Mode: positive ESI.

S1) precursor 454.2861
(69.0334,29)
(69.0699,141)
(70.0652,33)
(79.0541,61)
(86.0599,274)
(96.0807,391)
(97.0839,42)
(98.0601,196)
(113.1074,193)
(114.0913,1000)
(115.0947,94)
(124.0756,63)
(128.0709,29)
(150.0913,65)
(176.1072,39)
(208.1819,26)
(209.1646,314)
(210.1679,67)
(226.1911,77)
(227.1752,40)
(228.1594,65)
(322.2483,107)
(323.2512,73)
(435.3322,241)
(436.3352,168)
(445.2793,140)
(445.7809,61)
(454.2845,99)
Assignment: Fragments with one fitting formula: 150.0913 C9H12NO+, 124.0756 C7H10NO+, 114.0913 C6H12NO+, 113.1074 C6H13N2+, 98.0601 C5H8NO+, 96.0807 C6H10N+, 86.0599 C4H8NO+, 79.0541 C6H7+, 69.0699 C5H9+. Eluted at 4.2 min.

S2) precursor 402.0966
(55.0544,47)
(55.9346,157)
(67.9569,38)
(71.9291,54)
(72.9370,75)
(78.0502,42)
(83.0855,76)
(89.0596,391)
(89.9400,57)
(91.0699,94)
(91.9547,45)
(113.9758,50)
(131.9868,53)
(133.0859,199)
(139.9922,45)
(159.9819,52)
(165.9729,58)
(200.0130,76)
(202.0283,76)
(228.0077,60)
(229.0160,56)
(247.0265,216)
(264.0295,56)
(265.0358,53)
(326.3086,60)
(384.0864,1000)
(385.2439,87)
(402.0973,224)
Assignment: Probably not a sample metabolite as such: iron adduct ion, FeC16H26O8+. Eluted at 4.1 min.

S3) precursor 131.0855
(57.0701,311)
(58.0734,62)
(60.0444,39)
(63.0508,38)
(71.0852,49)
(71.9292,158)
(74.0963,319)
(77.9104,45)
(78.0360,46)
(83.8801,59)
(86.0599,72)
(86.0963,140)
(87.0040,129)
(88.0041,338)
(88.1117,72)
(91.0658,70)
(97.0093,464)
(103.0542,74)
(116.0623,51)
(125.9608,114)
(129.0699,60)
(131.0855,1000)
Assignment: Neutral losses: C2H4 to 103.0542. Fragments with one fitting formula: 129.0699 C10H9+, 103.0542 C8H7+. Eluted at 3.6 min.

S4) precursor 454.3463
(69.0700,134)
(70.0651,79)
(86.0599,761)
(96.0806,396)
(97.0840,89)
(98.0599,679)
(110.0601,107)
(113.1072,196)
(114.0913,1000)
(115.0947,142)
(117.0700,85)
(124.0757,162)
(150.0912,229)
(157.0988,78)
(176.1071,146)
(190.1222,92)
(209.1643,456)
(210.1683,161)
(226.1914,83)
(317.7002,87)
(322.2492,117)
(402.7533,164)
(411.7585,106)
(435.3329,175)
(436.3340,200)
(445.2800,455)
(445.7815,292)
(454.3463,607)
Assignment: Fragments with one fitting formula: 150.0912 C9H12NO+, 124.0757 C7H10NO+, 117.0700 C9H9+, 114.0913 C6H12NO+, 113.1072 C6H13N2+, 110.0601 C6H8NO+, 98.0599 C5H8NO+, 96.0806 C6H10N+, 86.0599 C4H8NO+, 70.0651 C4H8N+, 69.0700 C5H9+. Eluted at 4.2 min.

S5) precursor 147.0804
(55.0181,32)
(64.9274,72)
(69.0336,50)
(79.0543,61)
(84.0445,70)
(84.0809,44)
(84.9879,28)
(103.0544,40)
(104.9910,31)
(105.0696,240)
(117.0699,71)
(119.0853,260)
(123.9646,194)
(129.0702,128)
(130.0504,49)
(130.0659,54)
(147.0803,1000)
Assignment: Neutral losses: H2O to 129.0702, CO to 119.0853, CH2O to 117.0699, C2H2O to 105.0696. Fragments with one fitting formula: 129.0702 C10H9+, 119.0853 C9H11+, 117.0699 C9H9+, 105.0696 C8H9+, 103.0544 C8H7+, 84.0809 C5H10N+, 79.0543 C6H7+, 69.0336 C4H5O+, 55.0181 C3H3O+. Possible markers: 84.0809 (lysine or pipecolate immonium). Eluted at 4.2 min.

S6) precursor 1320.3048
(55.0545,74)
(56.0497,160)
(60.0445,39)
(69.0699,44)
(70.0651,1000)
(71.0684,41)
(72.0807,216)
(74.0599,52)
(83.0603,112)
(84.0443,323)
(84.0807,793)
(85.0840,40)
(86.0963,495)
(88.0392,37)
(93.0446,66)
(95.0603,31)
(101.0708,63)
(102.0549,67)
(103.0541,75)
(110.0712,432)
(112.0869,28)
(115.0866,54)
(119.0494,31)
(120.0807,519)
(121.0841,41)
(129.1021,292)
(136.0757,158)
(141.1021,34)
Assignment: Fragments with one fitting formula: 136.0757 C8H10NO+, 129.1021 C6H13N2O+, 120.0807 C8H10N+, 115.0866 C5H11N2O+, 110.0712 C5H8N3+, 103.0541 C8H7+, 102.0549 C4H8NO2+, 101.0708 C4H9N2O+, 93.0446 C5H5N2+, 86.0963 C5H12N+, 84.0807 C5H10N+, 84.0443 C4H6NO+, 83.0603 C4H7N2+, 74.0599 C3H8NO+, 72.0807 C4H10N+, 70.0651 C4H8N+, 56.0497 C3H6N+, 55.0545 C4H7+. Possible markers: 136.0757 (tyrosine immonium), 120.0807 (phenylalanine immonium), 110.0712 (histidine immonium). Eluted at 4.7 min.

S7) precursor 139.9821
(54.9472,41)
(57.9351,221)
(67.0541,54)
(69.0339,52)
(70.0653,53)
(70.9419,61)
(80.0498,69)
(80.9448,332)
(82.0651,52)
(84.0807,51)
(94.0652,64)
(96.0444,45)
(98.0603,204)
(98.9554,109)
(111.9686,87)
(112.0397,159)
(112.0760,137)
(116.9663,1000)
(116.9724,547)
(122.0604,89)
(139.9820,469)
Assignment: Likely inorganic or metal-containing ion. Eluted at 1.4 min.

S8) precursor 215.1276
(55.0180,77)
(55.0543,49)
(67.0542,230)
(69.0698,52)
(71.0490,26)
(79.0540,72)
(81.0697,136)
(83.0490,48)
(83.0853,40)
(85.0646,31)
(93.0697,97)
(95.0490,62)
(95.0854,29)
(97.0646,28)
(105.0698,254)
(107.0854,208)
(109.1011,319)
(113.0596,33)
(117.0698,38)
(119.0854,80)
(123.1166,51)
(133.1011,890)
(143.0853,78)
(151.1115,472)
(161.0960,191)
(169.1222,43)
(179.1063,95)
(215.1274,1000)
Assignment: Tentatively the lipid FA 11:2;O2 (C11H18O4, [M+H]+). Eluted at 4.2 min.
Fragment ions: 55.0180 = C3H3O+ (loss of C8H16O3) | 55.0543 = C4H7+ (loss of C7H12O4) | 67.0542 = C5H7+ (loss of C6H12O4) | 69.0698 = C5H9+ (loss of C6H10O4) | 79.0540 = C6H7+ (loss of C5H12O4) | 81.0697 = C6H9+ (loss of C5H10O4) | 83.0490 = C5H7O+ (loss of C6H12O3) | 83.0853 = C6H11+ (loss of C5H8O4) | 93.0697 = C7H9+ (loss of C4H10O4) | 95.0490 = C6H7O+ (loss of C5H12O3) | 105.0698 = C8H9+ (loss of C3H10O4) | 107.0854 = C8H11+ (loss of C3H8O4) | 109.1011 = C8H13+ (loss of C3H6O4) | 117.0698 = C9H9+ (loss of C2H10O4) | 119.0854 = C9H11+ (loss of C2H8O4) | 123.1166 = C9H15+ (loss of C2H4O4) | 133.1011 = C10H13+ (loss of CH6O4) | 143.0853 = C11H11+ (loss of H8O4) | 151.1115 = C10H15O+ (loss of CH2O2 + H2O) | 161.0960 = C11H13O+ (loss of 3 H2O) | 169.1222 = C10H17O2+ (loss of CH2O2) | 179.1063 = C11H15O2+ (loss of 2 H2O) | 215.1274 = C11H19O4+ precursor

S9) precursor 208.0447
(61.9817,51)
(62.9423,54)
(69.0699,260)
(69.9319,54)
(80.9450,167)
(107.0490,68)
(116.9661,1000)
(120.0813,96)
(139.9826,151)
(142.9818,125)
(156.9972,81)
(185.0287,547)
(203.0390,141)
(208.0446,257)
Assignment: Neutral losses: C5H8 to 139.9826. Eluted at 1.9 min.

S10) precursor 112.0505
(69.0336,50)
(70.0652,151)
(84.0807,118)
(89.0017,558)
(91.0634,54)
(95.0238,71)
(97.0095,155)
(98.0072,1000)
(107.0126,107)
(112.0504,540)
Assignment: The ion is C4H6N3O+. A better scan would help confirm this. Some main peaks are unassigned, so the spectrum may be mixed. Eluted at 1.0 min.

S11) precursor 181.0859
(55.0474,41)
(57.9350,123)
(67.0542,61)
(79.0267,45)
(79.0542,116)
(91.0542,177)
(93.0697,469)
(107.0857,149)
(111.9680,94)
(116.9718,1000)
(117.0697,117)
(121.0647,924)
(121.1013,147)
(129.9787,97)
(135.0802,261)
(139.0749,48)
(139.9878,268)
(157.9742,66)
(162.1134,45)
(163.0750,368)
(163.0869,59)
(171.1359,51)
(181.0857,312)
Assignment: The ion is C10H13O3+. Eluted at 4.1 min.
Fragment ions: 67.0542 = C5H7+ (loss of C5H6O3) | 79.0542 = C6H7+ (loss of C4H6O3) | 91.0542 = C7H7+ (loss of C3H6O3) | 93.0697 = C7H9+ (loss of C3H4O3) | 107.0857 = C8H11+ (loss of C2H2O3) | 117.0697 = C9H9+ (loss of CH2O2 + H2O) | 121.0647 = C8H9O+ (loss of C2H4O2) | 135.0802 = C9H11O+ (loss of CH2O2) | 139.0749 = C8H11O2+ (loss of C2H2O) | 163.0750 = C10H11O2+ (loss of H2O) | 181.0857 = C10H13O3+ precursor

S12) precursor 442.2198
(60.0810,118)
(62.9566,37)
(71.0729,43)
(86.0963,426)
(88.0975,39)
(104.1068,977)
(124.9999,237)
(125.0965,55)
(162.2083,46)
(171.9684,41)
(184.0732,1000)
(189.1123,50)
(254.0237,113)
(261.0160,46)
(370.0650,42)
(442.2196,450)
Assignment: Likely formula C18H36NO9P ([M+H]+, ion C18H37NO9P+). Likely class: Glycerophospholipids. Eluted at 4.5 min.
Fragment ions: 60.0810 = C3H10N+ | 86.0963 = C5H12N+ | 104.1068 = C5H14NO+ | 124.9999 = C2H6O4P+ | 125.0965 = C8H13O+ | 184.0732 = C5H15NO4P+ | 189.1123 = C9H17O4+ | 442.2196 = C18H37NO9P+ precursor

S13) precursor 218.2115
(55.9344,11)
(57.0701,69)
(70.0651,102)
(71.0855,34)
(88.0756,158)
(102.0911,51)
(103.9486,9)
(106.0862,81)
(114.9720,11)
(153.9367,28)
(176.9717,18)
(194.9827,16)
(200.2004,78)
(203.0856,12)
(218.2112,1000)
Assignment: Tentatively 2-[2-hydroxyethyl(octyl)amino]ethanol, CCCCCCCCN(CCO)CCO (C12H27NO2, [M+H]+). Likely class: Organonitrogen compounds. Eluted at 4.7 min.
Candidates, with the chance of each: 2-[2-hydroxyethyl(octyl)amino]ethanol, CCCCCCCCN(CCO)CCO as [M+H]+ 59% | Dodecanoic acid, CCCCCCCCCCCC(=O)O as [M+NH4]+ 7% | something else 34%
Fragment ions: 57.0701 = C4H9+ (loss of C8H19NO2) | 70.0651 = C4H8N+ (loss of C8H20O2) | 71.0855 = C5H11+ (loss of C7H17NO2) | 88.0756 = C4H10NO+ (loss of C8H18O) | 102.0911 = C5H12NO+ (loss of C7H16O) | 106.0862 = C4H12NO2+ (loss of C8H16) | 200.2004 = C12H26NO+ (loss of H2O) | 218.2112 = C12H28NO2+ precursor

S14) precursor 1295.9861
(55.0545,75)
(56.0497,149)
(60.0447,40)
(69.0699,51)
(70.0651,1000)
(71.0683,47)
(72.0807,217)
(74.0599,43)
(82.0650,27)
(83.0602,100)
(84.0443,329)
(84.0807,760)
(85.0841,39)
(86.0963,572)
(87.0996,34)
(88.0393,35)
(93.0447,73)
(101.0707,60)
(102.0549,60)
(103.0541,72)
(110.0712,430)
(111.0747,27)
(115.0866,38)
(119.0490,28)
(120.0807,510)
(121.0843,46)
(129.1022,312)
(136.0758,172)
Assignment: Fragments with one fitting formula: 136.0758 C8H10NO+, 129.1022 C6H13N2O+, 120.0807 C8H10N+, 110.0712 C5H8N3+, 103.0541 C8H7+, 102.0549 C4H8NO2+, 101.0707 C4H9N2O+, 93.0447 C5H5N2+, 86.0963 C5H12N+, 84.0807 C5H10N+, 84.0443 C4H6NO+, 83.0602 C4H7N2+, 72.0807 C4H10N+, 70.0651 C4H8N+, 69.0699 C5H9+, 56.0497 C3H6N+, 55.0545 C4H7+. Possible markers: 136.0758 (tyrosine immonium), 120.0807 (phenylalanine immonium), 110.0712 (histidine immonium). Eluted at 4.7 min.

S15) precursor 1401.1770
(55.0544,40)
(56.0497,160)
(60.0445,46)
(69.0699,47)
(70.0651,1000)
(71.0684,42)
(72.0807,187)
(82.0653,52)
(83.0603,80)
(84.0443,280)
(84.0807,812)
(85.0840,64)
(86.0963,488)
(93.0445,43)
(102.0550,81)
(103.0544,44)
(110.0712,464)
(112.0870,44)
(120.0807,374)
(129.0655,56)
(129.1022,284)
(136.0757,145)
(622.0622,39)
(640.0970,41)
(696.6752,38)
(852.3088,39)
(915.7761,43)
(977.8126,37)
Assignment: Fragments with one fitting formula: 136.0757 C8H10NO+, 129.1022 C6H13N2O+, 129.0655 C5H9N2O2+, 120.0807 C8H10N+, 110.0712 C5H8N3+, 102.0550 C4H8NO2+, 86.0963 C5H12N+, 84.0807 C5H10N+, 84.0443 C4H6NO+, 83.0603 C4H7N2+, 82.0653 C5H8N+, 72.0807 C4H10N+, 70.0651 C4H8N+, 56.0497 C3H6N+. Possible markers: 120.0807 (phenylalanine immonium), 110.0712 (histidine immonium), 86.0963 (leucine or isoleucine immonium). Eluted at 4.8 min.

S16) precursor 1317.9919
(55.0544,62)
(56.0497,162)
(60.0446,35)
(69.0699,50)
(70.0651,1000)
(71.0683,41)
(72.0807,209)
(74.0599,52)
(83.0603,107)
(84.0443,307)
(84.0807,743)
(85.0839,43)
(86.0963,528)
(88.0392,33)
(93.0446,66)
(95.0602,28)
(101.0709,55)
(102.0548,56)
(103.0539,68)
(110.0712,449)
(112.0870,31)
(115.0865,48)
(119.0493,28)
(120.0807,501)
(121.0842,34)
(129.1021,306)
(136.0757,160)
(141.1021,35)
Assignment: Fragments with one fitting formula: 136.0757 C8H10NO+, 129.1021 C6H13N2O+, 120.0807 C8H10N+, 110.0712 C5H8N3+, 103.0539 C8H7+, 102.0548 C4H8NO2+, 101.0709 C4H9N2O+, 93.0446 C5H5N2+, 86.0963 C5H12N+, 84.0807 C5H10N+, 84.0443 C4H6NO+, 83.0603 C4H7N2+, 74.0599 C3H8NO+, 72.0807 C4H10N+, 70.0651 C4H8N+, 69.0699 C5H9+, 56.0497 C3H6N+, 55.0544 C4H7+. Possible markers: 136.0757 (tyrosine immonium), 120.0807 (phenylalanine immonium), 110.0712 (histidine immonium). Eluted at 4.7 min.

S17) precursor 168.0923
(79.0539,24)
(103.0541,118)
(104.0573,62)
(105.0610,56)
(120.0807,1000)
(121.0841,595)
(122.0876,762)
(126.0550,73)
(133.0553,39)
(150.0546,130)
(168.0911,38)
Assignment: Ion formula probably C9H12NO2+. The selected precursor is its M+2 isotope peak. Eluted at 1.6 min.

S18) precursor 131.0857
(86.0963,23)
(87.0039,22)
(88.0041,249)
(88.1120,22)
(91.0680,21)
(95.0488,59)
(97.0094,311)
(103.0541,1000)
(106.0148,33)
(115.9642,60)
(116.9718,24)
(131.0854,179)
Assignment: Ion formula probably C10H11+. Another ion of the same compound would help confirm this. Eluted at 4.5 min.
Fragment ions: 103.0541 = C8H7+ (loss of C2H4) | 131.0854 = C10H11+ precursor

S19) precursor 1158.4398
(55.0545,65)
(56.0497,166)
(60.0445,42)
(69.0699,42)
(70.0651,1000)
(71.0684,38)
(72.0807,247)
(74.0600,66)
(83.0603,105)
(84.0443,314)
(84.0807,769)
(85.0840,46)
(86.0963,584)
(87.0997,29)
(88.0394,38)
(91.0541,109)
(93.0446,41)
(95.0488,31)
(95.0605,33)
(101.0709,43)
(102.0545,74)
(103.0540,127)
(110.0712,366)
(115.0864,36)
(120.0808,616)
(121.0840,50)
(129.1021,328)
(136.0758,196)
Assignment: Fragments with one fitting formula: 136.0758 C8H10NO+, 129.1021 C6H13N2O+, 120.0808 C8H10N+, 110.0712 C5H8N3+, 103.0540 C8H7+, 102.0545 C4H8NO2+, 91.0541 C7H7+, 86.0963 C5H12N+, 84.0807 C5H10N+, 84.0443 C4H6NO+, 83.0603 C4H7N2+, 74.0600 C3H8NO+, 72.0807 C4H10N+, 70.0651 C4H8N+, 56.0497 C3H6N+, 55.0545 C4H7+. Possible markers: 136.0758 (tyrosine immonium), 120.0808 (phenylalanine immonium), 110.0712 (histidine immonium). Eluted at 4.7 min.

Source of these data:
Species: Mus musculus
Instrument: Q Exactive
Extract: 70% methanol
Material: blood serum
Project: BAAT knockout mouse metabolome
Repository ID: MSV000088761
